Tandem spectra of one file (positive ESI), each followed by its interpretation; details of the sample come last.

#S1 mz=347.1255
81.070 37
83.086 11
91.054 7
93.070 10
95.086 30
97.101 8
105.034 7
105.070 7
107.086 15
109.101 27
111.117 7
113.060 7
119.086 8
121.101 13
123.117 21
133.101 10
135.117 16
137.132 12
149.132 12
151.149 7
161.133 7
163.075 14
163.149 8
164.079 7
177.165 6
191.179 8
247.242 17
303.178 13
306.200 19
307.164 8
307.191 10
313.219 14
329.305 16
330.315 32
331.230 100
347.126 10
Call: Best ion formula, uncertain: C20H20NaO4+. tR 614 s.

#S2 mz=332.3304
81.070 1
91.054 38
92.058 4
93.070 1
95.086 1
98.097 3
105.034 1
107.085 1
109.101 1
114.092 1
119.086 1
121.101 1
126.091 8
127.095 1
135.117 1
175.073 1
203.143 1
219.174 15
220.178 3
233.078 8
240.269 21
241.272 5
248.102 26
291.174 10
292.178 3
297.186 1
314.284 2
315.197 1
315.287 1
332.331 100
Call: [M]+ of C23H42N; a weak lead is Benzyl-dimethyl-tetradecylammonium, CCCCCCCCCCCCCC[N+](C)(C)Cc1ccccc1 or something close to it. tR 617 s.

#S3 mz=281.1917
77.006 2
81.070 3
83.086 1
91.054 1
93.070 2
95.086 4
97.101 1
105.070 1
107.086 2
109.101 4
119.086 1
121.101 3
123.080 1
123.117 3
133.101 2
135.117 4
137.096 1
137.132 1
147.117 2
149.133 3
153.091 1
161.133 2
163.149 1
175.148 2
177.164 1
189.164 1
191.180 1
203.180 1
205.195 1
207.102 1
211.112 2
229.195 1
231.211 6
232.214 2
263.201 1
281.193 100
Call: Low-mass fragments fit 163.149 C12H19+, 161.133 C12H17+, 149.133 C11H17+, 147.117 C11H15+, 137.132 C10H17+, 135.117 C10H15+, 133.101 C10H13+, 123.117 C9H15+, 121.101 C9H13+, 119.086 C9H11+, 109.101 C8H13+, 107.086 C8H11+, 105.070 C8H9+, 97.101 C7H13+, 95.086 C7H11+, 93.070 C7H9+, 91.054 C7H7+, 83.086 C6H11+, 81.070 C6H9+. Tentative formulas, best first: C17H29OS+ (92% of fragment height). tR 609 s.

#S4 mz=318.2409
81.070 1 C6H9+
85.065 2 C5H9O+
91.054 1 C7H7+
93.070 1 C7H9+
95.086 2 C7H11+
99.044 1 C5H7O2+
105.070 1 C8H9+
107.086 1 C8H11+
109.101 1 C8H13+
113.060 2 C6H9O2+
119.085 1 C9H11+
121.101 1 C9H13+
123.117 1 C9H15+
133.101 1 C10H13+
135.117 1 C10H15+
145.101 1 C11H13+
147.117 1 C11H15+
149.133 1 C11H17+
157.101 1 C12H13+
159.117 1 C12H15+
163.076 1
171.117 1 C13H15+
173.133 1 C13H17+
185.133 1
185.154 1 C11H21O2+
187.113 1
255.211 1
259.170 1
273.221 1
277.158 3
287.165 2
300.269 1
301.183 1
301.215 2 C18H30NaO2+ loss of NH3
301.272 1
318.241 100 C18H33NNaO2+ precursor
Call: The ion is C18H33NNaO2+. This ion alone may not settle the call. tR 618 s.

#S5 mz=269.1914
77.006 3 C2H5OS+
79.054 1 C6H7+
81.070 7 C6H9+
83.086 2 C6H11+
85.029 1
85.065 1 C5H9O+
91.021 1 C3H7OS+
93.070 2 C7H9+
95.086 8 C7H11+
97.101 3 C7H13+
105.037 1 C4H9OS+
107.086 4 C8H11+
109.101 10 C8H13+
110.105 1
111.117 1 C8H15+
121.101 4 C9H13+
123.117 8 C9H15+
124.120 1
133.101 1 C10H13+
135.117 5 C10H15+
137.133 4 C10H17+
147.118 1 C11H15+
149.133 5 C11H17+
150.136 1
151.149 1 C11H19+
155.107 2
163.148 4 C12H19+
164.152 1
177.164 1 C13H21+ loss of C3H8OS
209.116 1
217.195 1 C16H25+ loss of H4OS
219.211 6 C16H27+ loss of H2OS
220.214 2
251.201 2
253.216 3
269.192 100 C16H29OS+ precursor
Call: Best ion formula, uncertain: C16H29OS+. tR 608 s.

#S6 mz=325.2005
111.044 6 C6H7O2+
115.039 3
125.060 1
149.096 1
153.055 9 C8H9O3+
163.039 1
163.112 1
181.049 6 C9H9O4+
181.122 3
191.107 5 C12H15O2+
209.117 100 C12H17O3+
210.121 17
219.102 3
237.112 88 C13H17O4+ loss of C5H12O
238.115 17
251.128 3
269.138 19 C14H21O5+ loss of C4H8
270.141 4
293.174 7 C17H25O4+ loss of CH4O
294.178 2
325.200 4 C18H29O5+ precursor
Call: Likely formula C18H28O5 ([M+H]+, ion C18H29O5+). tR 604 s.

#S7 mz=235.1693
123.044 2 C7H7O2+
179.107 29 C11H15O2+ (*c1cc(C=O)cc(C(C)(C)C)c1O)
180.110 4
219.138 1
235.169 100 C15H23O2+ precursor
Call: Likely 3,5-Ditert-butyl-4-hydroxybenzaldehyde, CC(C)(C)c1cc(C=O)cc(C(C)(C)C)c1O (C15H22O2, [M+H]+). tR 617 s.
Structure candidates for C15H22O2 [M+H]+, most likely first: 3,5-Ditert-butyl-4-hydroxybenzaldehyde, CC(C)(C)c1cc(C=O)cc(C(C)(C)C)c1O (0.82); 3,5-Di-tert-butylsalicylaldehyde, CC(C)(C)c1cc(C=O)c(O)c(C(C)(C)C)c1 (0.05); other (0.13)

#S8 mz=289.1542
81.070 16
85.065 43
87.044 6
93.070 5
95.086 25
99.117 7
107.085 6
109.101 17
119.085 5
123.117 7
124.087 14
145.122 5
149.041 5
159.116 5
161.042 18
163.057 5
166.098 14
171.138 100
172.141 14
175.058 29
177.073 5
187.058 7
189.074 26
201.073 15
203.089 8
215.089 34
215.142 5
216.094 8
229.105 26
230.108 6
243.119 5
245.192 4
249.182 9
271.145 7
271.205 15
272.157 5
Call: Low-mass fragments fit 123.117 C9H15+, 109.101 C8H13+, 107.085 C8H11+, 99.117 C7H15+, 95.086 C7H11+, 87.044 C4H7O2+, 81.070 C6H9+. tR 614 s.

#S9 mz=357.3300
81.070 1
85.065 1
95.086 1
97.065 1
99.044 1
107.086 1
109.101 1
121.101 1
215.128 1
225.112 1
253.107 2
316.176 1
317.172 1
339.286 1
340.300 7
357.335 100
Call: Low-mass fragments fit 121.101 C9H13+, 109.101 C8H13+, 107.086 C8H11+, 95.086 C7H11+, 81.070 C6H9+. tR 608 s.

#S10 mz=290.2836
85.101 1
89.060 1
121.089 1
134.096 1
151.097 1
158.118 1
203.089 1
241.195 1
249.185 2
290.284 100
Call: Best ion formula, uncertain: C20H36N+. tR 604 s.

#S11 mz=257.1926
77.006 6 C2H5OS+
81.070 12 C6H9+
82.073 1
83.086 8 C6H11+
85.101 1 C6H13+
91.021 4 C3H7OS+
93.070 2 C7H9+
95.086 19 C7H11+
96.089 2
97.101 9 C7H13+
105.037 2 C4H9OS+
107.085 2 C8H11+
109.101 16 C8H13+
110.104 2
111.117 6 C8H15+
119.053 3 C5H11OS+
121.101 2 C9H13+
123.117 10 C9H15+
125.133 3 C9H17+
129.073 1 C7H13S+
133.068 4 C6H13OS+
135.116 1 C10H15+
137.060 5
137.133 7 C10H17+
147.083 2 C7H15OS+
151.148 3 C11H19+
165.164 1 C12H21+ loss of C3H8OS
171.117 1
173.098 1
183.117 2
197.132 2
207.211 4 C15H27+ loss of H2OS
211.148 2
239.143 2
241.216 1
257.193 100 C15H29OS+ precursor
Call: Likely formula C15H28OS ([M+H]+, ion C15H29OS+). tR 615 s.

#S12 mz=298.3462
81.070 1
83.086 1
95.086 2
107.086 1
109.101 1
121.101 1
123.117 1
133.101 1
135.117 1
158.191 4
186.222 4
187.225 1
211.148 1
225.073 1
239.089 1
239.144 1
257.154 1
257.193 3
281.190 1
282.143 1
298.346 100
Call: Best ion formula, uncertain: C20H44N+. tR 607 s.

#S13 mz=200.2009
83.086 1 C6H11+
85.101 1 C6H13+
88.076 13 C4H10NO+
89.079 1
95.085 1 C7H11+
100.076 1 C5H10NO+
102.091 8 C5H12NO+ loss of C7H14
103.095 1
116.107 3 C6H14NO+ loss of C6H12
130.123 1 C7H16NO+ loss of C5H10
200.201 100 C12H26NO+ precursor
Call: [M+H]+ of C12H25NO; probably Dodecanamide, CCCCCCCCCCCC(N)=O or a near isomer. tR 606 s.
Structure candidates for C12H25NO [M+H]+, most likely first: Dodecanamide, CCCCCCCCCCCC(N)=O (0.82); other (0.18)

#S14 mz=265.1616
81.070 3 C6H9+
93.070 2 C7H9+
95.086 4 C7H11+
101.060 2
105.070 2 C8H9+
107.086 3 C8H11+
109.101 4 C8H13+
119.086 3 C9H11+
121.101 3 C9H13+
123.117 2 C9H15+
129.055 2
133.101 3 C10H13+
135.026 4 C8H7S+
137.042 3 C8H9S+
145.102 2 C11H13+
147.117 2 C11H15+
149.042 20 C9H9S+
151.058 3 C9H11S+
159.117 3 C12H15+
162.050 3
163.058 31 C10H11S+
164.061 4
177.073 30 C11H13S+ loss of C5H12O
178.077 5
191.089 13 C12H15S+ loss of C4H10O
191.106 2
192.093 2
203.180 5 C15H23+ loss of CH2OS
205.104 5 C13H17S+ loss of C3H8O
205.122 3
209.117 8
224.200 2
229.196 2
247.205 2
248.158 3 C16H24S+•
265.161 100 C16H25OS+ precursor
Call: Best ion formula, uncertain: C16H25OS+. This scan alone may not settle the call. tR 605 s.

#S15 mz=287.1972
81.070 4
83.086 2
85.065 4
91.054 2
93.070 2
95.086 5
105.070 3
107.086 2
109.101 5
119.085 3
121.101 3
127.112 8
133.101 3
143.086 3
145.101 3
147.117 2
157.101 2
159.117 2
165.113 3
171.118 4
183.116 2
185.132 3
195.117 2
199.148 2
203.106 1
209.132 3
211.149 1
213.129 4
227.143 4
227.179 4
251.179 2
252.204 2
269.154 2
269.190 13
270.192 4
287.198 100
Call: Low-mass fragments fit 147.117 C11H15+, 133.101 C10H13+, 121.101 C9H13+, 119.085 C9H11+, 109.101 C8H13+, 107.086 C8H11+, 105.070 C8H9+, 95.086 C7H11+, 93.070 C7H9+, 91.054 C7H7+, 83.086 C6H11+, 81.070 C6H9+. Tentative formulas, best first: C17H28NaO2+ (72% of fragment height). tR 615 s.

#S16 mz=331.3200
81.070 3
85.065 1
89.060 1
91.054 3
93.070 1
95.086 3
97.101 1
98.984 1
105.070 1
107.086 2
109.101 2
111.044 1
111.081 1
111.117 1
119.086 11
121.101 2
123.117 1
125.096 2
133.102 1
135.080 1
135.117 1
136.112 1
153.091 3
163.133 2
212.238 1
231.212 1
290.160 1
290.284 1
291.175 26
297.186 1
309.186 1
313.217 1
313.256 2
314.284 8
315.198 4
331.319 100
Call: Low-mass fragments fit 163.133 C8H19O3+, 121.101 C9H13+, 119.086 C9H11+, 109.101 C8H13+, 107.086 C8H11+, 95.086 C7H11+, 91.054 C7H7+, 81.070 C6H9+. tR 611 s.

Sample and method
Source given for the study: environmental samples
Acquired on: Q Exactive
Preparation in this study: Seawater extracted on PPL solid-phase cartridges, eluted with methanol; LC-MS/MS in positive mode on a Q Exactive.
Method: positive mode
Material: seawater dissolved organic matter
Extract: PPL solid-phase extraction
Dataset: Marine DOM Hawaii K-Bay Survey
Keywords: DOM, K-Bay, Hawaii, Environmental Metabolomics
